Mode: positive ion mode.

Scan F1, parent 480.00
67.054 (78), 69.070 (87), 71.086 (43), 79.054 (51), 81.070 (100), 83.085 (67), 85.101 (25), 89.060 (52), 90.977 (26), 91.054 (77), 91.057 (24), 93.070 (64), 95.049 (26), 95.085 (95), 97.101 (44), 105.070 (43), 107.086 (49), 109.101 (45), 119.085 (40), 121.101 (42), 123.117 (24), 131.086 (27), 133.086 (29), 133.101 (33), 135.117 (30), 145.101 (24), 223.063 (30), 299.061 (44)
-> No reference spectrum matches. No formula scored well. Low-mass fragments fit 145.101 C11H13+, 135.117 C10H15+, 133.101 C10H13+, 133.086 C6H13O3+, 131.086 C10H11+, 123.117 C9H15+, 121.101 C9H13+, 119.085 C9H11+, 109.101 C8H13+, 107.086 C8H11+, 105.070 C8H9+, 97.101 C7H13+, 95.085 C7H11+, 95.049 C6H7O+, 93.070 C7H9+, 91.054 C7H7+, 89.060 C4H9O2+, 85.101 C6H13+, 83.085 C6H11+, 81.070 C6H9+, 79.054 C6H7+, 71.086 C5H11+, 69.070 C5H9+, 67.054 C5H7+. Commonly read as 133.086 (polyethylene glycol unit), 91.054 (benzyl or tropylium), 89.060 (polyethylene glycol unit), though other structures fit. It comes off at 21.4 min.

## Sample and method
Study organism: Water
Study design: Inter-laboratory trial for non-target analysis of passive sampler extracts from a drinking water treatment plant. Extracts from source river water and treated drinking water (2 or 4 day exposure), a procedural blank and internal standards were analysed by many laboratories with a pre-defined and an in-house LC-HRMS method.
Material: river water passive sampler extract
Method: in-house method, reversed-phase LC-HRMS
